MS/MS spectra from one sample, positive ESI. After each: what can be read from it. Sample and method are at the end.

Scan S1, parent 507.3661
over 30%: 507.3671 [precursor]. 5 to 30%: 351.2504 [C19H36NaO4+ (C9H16O2 lost)] / 352.2537 / 365.2672 / 366.2695. up to 5%: 149.1323 / 193.0881 / 245.2279 / 323.2569 [C20H35O3+ (C8H17NaO3 lost)] / 353.2578 / 367.2742 / 393.2987 / 394.3024 / 418.3325 / 419.3140 / 420.3163 / 505.3998.
Interpretation: C28H52NaO6+; most likely C28H52O6 as [M+Na]+. No structure assigned. A better scan would help confirm this. Retention time: 339 s.

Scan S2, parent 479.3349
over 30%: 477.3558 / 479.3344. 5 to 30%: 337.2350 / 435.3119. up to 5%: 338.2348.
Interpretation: Ion formula probably C26H48NaO6+. A better scan would help confirm this. Much of the strong signal is not assigned to this ion. Retention time: 343 s.

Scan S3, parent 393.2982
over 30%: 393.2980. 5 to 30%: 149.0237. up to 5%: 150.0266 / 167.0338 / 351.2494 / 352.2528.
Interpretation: C22H42NaO4+; most likely C22H42O4 as [M+Na]+. No structure assigned. Retention time: 339 s.

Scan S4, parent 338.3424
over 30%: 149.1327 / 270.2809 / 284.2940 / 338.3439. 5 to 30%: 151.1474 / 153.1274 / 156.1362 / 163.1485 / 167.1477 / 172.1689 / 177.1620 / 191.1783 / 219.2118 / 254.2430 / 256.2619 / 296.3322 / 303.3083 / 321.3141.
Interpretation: The ion is C22H44NO+. Retention time: 353 s.

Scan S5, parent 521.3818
over 30%: 351.2506 [C19H36NaO4+ (C10H18O2 lost)] / 521.3815 [precursor]. 5 to 30%: 352.2545 / 365.2667 / 366.2699. up to 5%: 223.0635 / 225.0423 / 299.0608 / 323.2558 / 353.2584 / 367.2709 / 379.2832 / 430.3989.
Interpretation: C29H54NaO6+; most likely C29H54O6 as [M+Na]+. No structure assigned. This ion alone may not settle the call. Retention time: 353 s.

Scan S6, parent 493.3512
over 30%: 493.3505 [precursor]. 5 to 30%: 281.1730 / 295.1886 / 405.2982 / 406.3026. up to 5%: 225.1085 / 267.1574 / 268.1592 / 282.1762 / 296.1922 / 309.2047 [C18H29O4+ (C9H21NaO2 lost)] / 310.2072 / 391.2857 / 407.3058 / 491.3676.
Interpretation: Ion formula probably C27H50NaO6+. Retention time: 370 s.

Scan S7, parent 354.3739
over 30%: 284.2955 [C18H38NO+ (C5H10 lost)] / 354.3739 [precursor]. 5 to 30%: 285.2989. up to 5%: 158.1543 [C9H20NO+ (C14H28 lost)] / 172.1699 / 286.3015.
Interpretation: C23H48NO+; most likely C23H47NO as [M+H]+. No structure assigned. Retention time: 370 s.
Chance of each structure for C23H47NO [M+H]+: amylamine-C18:0, CCCCCCCCCCCCCCCCCC(=O)NCCCCC 0.30; N-(3-methylbutyl)octadecanamide, CCCCCCCCCCCCCCCCCC(=O)NCCC(C)C 0.14; CCCCCNC(=O)CCCCCCCCCCCCCCC(C)C (in silico) 0.05; CCCCCCCCCCCCCCCCCC(=O)NCC(C)CC (in silico) 0.04; not listed 0.47

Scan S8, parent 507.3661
over 30%: 351.2510 / 507.3664 [precursor]. 5 to 30%: 323.2552 [C18H36NaO3+ (C10H16O3 lost)] / 352.2559 / 365.2678 [C22H37O4+ (C6H15NaO2 lost)]. up to 5%: 324.2581 / 353.2541 / 366.2706 / 367.2733 / 393.2950 / 419.3111.
Interpretation: C28H52NaO6+; most likely C28H52O6 as [M+Na]+. No structure assigned. A better scan would help confirm this. Retention time: 338 s.

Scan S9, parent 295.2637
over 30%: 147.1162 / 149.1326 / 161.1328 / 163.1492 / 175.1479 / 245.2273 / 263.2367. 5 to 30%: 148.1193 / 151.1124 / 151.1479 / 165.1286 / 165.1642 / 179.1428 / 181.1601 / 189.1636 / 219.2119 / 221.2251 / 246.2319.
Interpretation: Precursor loses CH4O to 263.2367. Low-mass fragments fit 165.1642 C12H21+, 151.1479 C11H19+, 149.1326 C11H17+. No confident formula. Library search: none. Retention time: 333 s.

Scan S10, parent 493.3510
over 30%: 493.3511 [precursor]. 5 to 30%: 253.1418 [C14H21O4+] / 267.1576 [C15H23O4+] / 281.1736 [C16H25O4+] / 405.2985 / 406.3018 / 491.3754. up to 5%: 195.1789 / 268.1612 / 295.1904 [C17H27O4+ (C10H23NaO2 lost)] / 309.2053 [C18H29O4+ (C9H21NaO2 lost)] / 323.2213 [C19H31O4+ (C8H19NaO2 lost)] / 335.2790 [C18H39O5+ (C9H11NaO lost)] / 349.2360 [C19H34NaO4+ (C8H16O2 lost)] / 363.2522 / 377.2661 [C21H38NaO4+ (C6H12O2 lost)] / 391.2821 / 407.3085.
Interpretation: C27H50NaO6+; most likely C27H50O6 as [M+Na]+. No structure assigned. A better scan would help confirm this. Retention time: 368 s.

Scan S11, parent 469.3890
over 30%: 155.1070 [C9H15O2+] / 169.1232 / 187.1327 [C10H19O3+] / 237.2216 [C16H29O+]. 5 to 30%: 149.1334 / 151.1111 [C10H15O+] / 153.1260 / 156.1109 / 163.1506 / 167.1436 [C11H19O+] / 173.1177 [C9H17O3+] / 174.1199 / 205.1944 [C15H25+] / 219.2114 / 223.2064 / 255.2305 [C16H31O2+] / 270.2426 / 469.3854 [precursor].
Interpretation: C28H53O5+; most likely C28H52O5 as [M+H]+. No structure assigned. A better scan would help confirm this. Retention time: 357 s.

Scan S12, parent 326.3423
over 30%: 326.3421 [precursor]. 5 to 30%: 256.2636 [C16H34NO+ (C5H10 lost)] / 270.2798 [C17H36NO+ (C4H8 lost)]. up to 5%: 158.1548 / 172.1693 [C10H22NO+ (C11H22 lost)] / 183.0597 / 186.1852 / 200.1980 / 257.2668 / 258.2733 / 271.2834.
Interpretation: Likely amylamine-C16:0, CCCCCCCCCCCCCCCC(=O)NCCCCC or a close isomer (C21H43NO, [M+H]+). Class: Fatty Acyls. Retention time: 333 s.
Chance of each structure for C21H43NO [M+H]+: N-(3-methylbutyl)hexadecanamide, CCCCCCCCCCCCCCCC(=O)NCCC(C)C 0.23; amylamine-C16:0, CCCCCCCCCCCCCCCC(=O)NCCCCC 0.09; CCCCCCCCCCCCCCCC(=O)NCC(C)CC (in silico) 0.04; not listed 0.64

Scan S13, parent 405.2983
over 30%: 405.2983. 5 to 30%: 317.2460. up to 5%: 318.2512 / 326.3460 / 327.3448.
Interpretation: C23H42NaO4+; most likely C23H42O4 as [M+Na]+. No structure assigned. Retention time: 336 s.

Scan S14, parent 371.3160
over 30%: 149.1326 [C11H17+] / 205.1954 / 223.2063 [C15H27O+ (C7H16O3 lost)] / 241.2169 [C15H29O2+ (C7H14O2 lost)]. 5 to 30%: 150.1357 / 153.1276 [C10H17O+] / 157.1224 [C9H17O2+] / 163.1485 [C12H19+] / 167.1432 [C11H19O+] / 171.1390 / 181.1593 [C12H21O+ (C10H22O3 lost)] / 185.1542 [C11H21O2+ (C11H22O2 lost)] / 206.1986 / 224.2094 / 242.2205. up to 5%: 147.1169 / 181.1940 / 199.1691.
Interpretation: The ion is C22H43O4+. Retention time: 341 s.

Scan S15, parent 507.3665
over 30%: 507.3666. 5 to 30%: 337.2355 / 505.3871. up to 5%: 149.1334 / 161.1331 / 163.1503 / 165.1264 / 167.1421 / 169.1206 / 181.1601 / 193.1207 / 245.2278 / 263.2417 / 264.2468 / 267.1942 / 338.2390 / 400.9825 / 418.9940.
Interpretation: The ion is C28H52NaO6+. A better scan would help confirm this. Retention time: 374 s.

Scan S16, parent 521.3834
over 30%: 521.3823 [precursor]. 5 to 30%: 149.1322 [C11H17+] / 267.1579 [C15H23O4+] / 309.2037 [C16H30NaO4+] / 323.2204 [C19H31O4+ (C10H23NaO2 lost)] / 373.3109 / 374.3155 / 433.3298. up to 5%: 163.1474 [C12H19+] / 209.1546 / 253.1401 [C12H22NaO4+] / 268.1614 / 310.2072 / 323.2746 / 341.2834 / 365.2660 [C20H38NaO4+ (C9H16O2 lost)] / 434.3326 / 519.4023.
Interpretation: C29H54NaO6+; most likely C29H54O6 as [M+Na]+. No structure assigned. This ion alone may not settle the call. Retention time: 376 s.

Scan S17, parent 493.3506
over 30%: 149.1321 [C11H17+] / 161.1327 [C12H17+] / 165.1283 / 197.1152 [C9H18NaO3+] / 245.2263 [C18H29+] / 263.2372 [C18H31O+] / 491.3648. 5 to 30%: 147.1190 / 151.1110 [C10H15O+] / 151.1481 [C11H19+] / 155.1064 [C9H15O2+] / 163.1485 [C12H19+] / 167.1452 / 175.1491 / 189.1634 [C14H21+] / 199.1689 [C12H23O2+] / 221.2260 [C16H29+] / 451.3399.
Interpretation: The ion is C27H50NaO6+. A better scan would help confirm this. Retention time: 363 s.

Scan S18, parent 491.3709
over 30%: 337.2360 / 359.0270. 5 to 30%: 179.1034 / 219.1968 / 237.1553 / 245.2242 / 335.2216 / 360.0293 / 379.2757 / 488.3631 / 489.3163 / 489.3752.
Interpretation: Ion formula probably C28H52NaO5+. This ion alone may not settle the call. Retention time: 361 s.

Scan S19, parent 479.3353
over 30%: 479.3356 [precursor]. 5 to 30%: 337.2346 [C18H34NaO4+ (C8H14O2 lost)] / 338.2412 / 477.3570. up to 5%: 151.0612 / 164.0683 / 165.0888 [C8H14NaO2+] / 181.0828 [C8H14NaO3+] / 267.1970 / 320.2227 / 321.2392 [C18H34NaO3+ (C8H14O3 lost)] / 419.3126 [C24H44NaO4+ (C2H4O2 lost)].
Interpretation: Ion formula probably C26H48NaO6+. Retention time: 345 s.

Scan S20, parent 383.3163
over 30%: 147.1169 [C11H15+] / 149.1328 [C11H17+] / 161.1328 [C12H17+] / 163.1487 [C12H19+] / 175.1484 [C13H19+] / 245.2268 / 263.2377 [C18H31O+ (C5H12O3 lost)]. 5 to 30%: 151.1119 [C10H15O+] / 151.1477 [C11H19+] / 165.1279 [C11H17O+] / 165.1643 [C12H21+] / 179.1434 [C12H19O+] / 179.1794 [C13H23+] / 189.1638 [C14H21+ (C9H22O4 lost)] / 219.2108 [C16H27+ (C7H16O4 lost)] / 246.2302 / 264.2413 / 296.2949.
Interpretation: C23H43O4+; most likely C23H42O4 as [M+H]+. No structure assigned. Class: Fatty Acyls. Retention time: 334 s.
Chance of each structure for C23H42O4 [M+H]+: CCCCCCC(CC=CCCCCCCCC(=O)OC)OC(=O)CCC (in silico) 0.11; 8-pentanoyloxyoctadec-9-enoic acid, CCCCCCCCC=CC(CCCCCCC(=O)O)OC(=O)CCCC 0.03; not listed 0.86

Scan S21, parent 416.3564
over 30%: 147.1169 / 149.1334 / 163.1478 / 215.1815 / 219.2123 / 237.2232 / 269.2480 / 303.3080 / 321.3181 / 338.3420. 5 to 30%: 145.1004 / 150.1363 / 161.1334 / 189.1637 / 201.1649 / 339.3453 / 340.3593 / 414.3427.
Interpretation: Low-mass fragments fit 163.1478 C12H19+, 147.1169 C11H15+, 145.1004 C11H13+. No confident formula. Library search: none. Retention time: 348 s.

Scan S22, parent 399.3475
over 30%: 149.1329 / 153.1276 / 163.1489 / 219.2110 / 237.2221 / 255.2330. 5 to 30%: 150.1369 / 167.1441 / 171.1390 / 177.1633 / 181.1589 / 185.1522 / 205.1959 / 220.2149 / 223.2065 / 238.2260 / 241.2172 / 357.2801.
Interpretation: Ion formula probably C24H47O4+. A better scan would help confirm this. Retention time: 373 s.

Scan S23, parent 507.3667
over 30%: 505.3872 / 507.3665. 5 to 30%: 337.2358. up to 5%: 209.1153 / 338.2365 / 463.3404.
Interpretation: The ion is C28H52NaO6+. A better scan would help confirm this. Much of the strong signal is not assigned to this ion. Retention time: 370 s.

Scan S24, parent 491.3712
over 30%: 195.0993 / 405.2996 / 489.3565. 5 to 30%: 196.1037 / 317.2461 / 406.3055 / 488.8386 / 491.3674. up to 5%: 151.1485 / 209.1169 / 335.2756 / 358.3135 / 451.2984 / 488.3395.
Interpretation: Tentative formulas, best first: C28H52NaO5+ 0.10. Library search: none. Retention time: 337 s.

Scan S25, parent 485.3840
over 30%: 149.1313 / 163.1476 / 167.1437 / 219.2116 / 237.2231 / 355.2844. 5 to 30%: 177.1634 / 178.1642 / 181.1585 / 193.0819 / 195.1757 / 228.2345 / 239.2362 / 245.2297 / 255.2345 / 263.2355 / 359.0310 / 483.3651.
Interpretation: C28H53O6+; most likely C28H52O6 as [M+H]+. No structure assigned. Retention time: 362 s.

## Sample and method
Acquired on: maXis
Material: synthetic acyl ester mixture with fatty acid C4:0
Method: LC-MS/MS, maXis Q-ToF, positive mode
Run type: standard
Dataset: Synthetic mixtures of acyl esters
Tags: acyl esters, lipid
